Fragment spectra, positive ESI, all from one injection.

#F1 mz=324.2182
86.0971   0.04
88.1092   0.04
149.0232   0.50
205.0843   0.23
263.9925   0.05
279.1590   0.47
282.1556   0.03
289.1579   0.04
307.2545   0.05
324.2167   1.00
Best ion formula, uncertain: C18H30NO4+. A better scan would help confirm this. Retention 11.7 min.
Annotated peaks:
  86.0971 = C5H12N+
  149.0232 = C8H5O3+ (loss of C10H25NO)
  279.1590 = C16H23O4+ (loss of C2H7N)
  324.2167 = precursor

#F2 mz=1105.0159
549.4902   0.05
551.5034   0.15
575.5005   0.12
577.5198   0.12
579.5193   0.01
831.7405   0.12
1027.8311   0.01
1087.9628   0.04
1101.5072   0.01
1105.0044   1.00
Composition C69H134NO8+; not identified further. Retention 11.4 min.

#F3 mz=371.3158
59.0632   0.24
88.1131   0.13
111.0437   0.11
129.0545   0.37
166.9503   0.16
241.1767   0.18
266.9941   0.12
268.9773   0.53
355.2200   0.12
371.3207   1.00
Unknown. Retention 12.1 min.

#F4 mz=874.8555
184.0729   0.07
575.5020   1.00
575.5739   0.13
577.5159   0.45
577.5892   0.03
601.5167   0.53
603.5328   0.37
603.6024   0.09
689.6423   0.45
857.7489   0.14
Best ion formula, uncertain: C57H112NO4+. This ion alone may not settle the call. Retention 11.6 min.

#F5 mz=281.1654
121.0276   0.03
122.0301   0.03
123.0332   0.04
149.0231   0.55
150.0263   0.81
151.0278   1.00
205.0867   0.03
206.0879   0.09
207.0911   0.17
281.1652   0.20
Best ion formula, uncertain: C16H23O4+. What was isolated is the M+2 isotope of that ion. Retention 11.7 min.

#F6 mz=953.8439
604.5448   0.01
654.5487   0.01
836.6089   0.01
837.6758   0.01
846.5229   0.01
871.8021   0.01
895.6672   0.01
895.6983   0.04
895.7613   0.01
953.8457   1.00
Composition C60H114NaO6+; not identified further. This ion alone may not settle the call. Retention 11.5 min.

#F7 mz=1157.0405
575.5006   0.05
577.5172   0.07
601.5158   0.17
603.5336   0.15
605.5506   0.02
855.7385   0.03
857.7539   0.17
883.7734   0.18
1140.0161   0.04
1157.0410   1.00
C73H138NO8+; most likely C73H134O8 as [M+NH4]+. No structure assigned. Retention 11.4 min.

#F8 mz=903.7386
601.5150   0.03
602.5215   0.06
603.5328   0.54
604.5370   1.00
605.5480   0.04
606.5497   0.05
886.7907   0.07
Best ion formula, uncertain: C57H100NaO6+. Retention 11.3 min.

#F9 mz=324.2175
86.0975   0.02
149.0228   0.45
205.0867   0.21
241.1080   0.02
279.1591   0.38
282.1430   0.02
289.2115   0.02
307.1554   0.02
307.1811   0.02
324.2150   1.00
Best ion formula, uncertain: C18H30NO4+. A better scan would help confirm this. Retention 12.2 min.
Annotated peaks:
  149.0228 = C8H5O3+ (loss of C10H25NO)
  279.1591 = C16H23O4+ (loss of C2H7N)
  324.2150 = precursor

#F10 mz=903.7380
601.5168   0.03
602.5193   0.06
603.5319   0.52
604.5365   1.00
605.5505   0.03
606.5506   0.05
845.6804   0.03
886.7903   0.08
Best ion formula, uncertain: C57H100NaO6+. This ion alone may not settle the call. Retention 11.7 min.

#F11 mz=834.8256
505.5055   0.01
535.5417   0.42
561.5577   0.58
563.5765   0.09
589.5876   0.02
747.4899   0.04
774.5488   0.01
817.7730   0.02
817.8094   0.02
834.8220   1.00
Best ion formula, uncertain: C54H108NO4+. This ion alone may not settle the call. Retention 11.4 min.
Annotated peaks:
  561.5577 = C38H73O2+
  563.5765 = C38H75O2+
  834.8220 = precursor

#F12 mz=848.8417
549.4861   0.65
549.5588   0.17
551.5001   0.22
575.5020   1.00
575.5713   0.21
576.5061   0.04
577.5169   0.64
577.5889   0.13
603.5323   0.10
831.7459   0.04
Best ion formula, uncertain: C55H110NO4+. This ion alone may not settle the call. Retention 11.6 min.

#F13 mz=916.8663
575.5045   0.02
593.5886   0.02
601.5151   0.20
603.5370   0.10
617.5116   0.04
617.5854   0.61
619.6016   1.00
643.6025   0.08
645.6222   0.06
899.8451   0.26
Best ion formula, uncertain: C59H114NO5+. Retention 11.3 min.
Annotated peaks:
  603.5370 = C39H71O4+
  617.5854 = C41H77O3+
  619.6016 = C41H79O3+
  643.6025 = C43H79O3+
  899.8451 = C59H111O5+ (loss of NH3)

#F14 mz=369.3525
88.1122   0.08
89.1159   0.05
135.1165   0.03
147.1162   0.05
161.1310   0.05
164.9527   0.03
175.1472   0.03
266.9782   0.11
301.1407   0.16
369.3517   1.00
Composition C27H45+; not identified further. A better scan would help confirm this. Retention 12.1 min.

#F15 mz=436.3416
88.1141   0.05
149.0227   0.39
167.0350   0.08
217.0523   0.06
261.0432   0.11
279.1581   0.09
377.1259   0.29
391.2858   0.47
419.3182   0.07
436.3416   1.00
C26H46NO4+; most likely C26H42O4 as [M+NH4]+. No structure assigned. Likely class: Benzene and substituted derivatives. A better scan would help confirm this. Retention 11.7 min.
Annotated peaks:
  149.0227 = C8H5O3+
  279.1581 = C16H23O4+ (loss of C10H23N)
  391.2858 = C24H39O4+ (loss of C2H7N)
  436.3416 = precursor

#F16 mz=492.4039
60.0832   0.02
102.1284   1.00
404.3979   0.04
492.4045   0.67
Best ion formula, uncertain: C30H54NO4+. Retention 11.5 min.
Annotated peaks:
  102.1284 = C6H16N+
  492.4045 = precursor

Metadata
Species: Mus musculus
Treatment: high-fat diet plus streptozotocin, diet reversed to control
Material: sciatic nerve
Strain: C57BL/6
Time: 24 weeks of age
Data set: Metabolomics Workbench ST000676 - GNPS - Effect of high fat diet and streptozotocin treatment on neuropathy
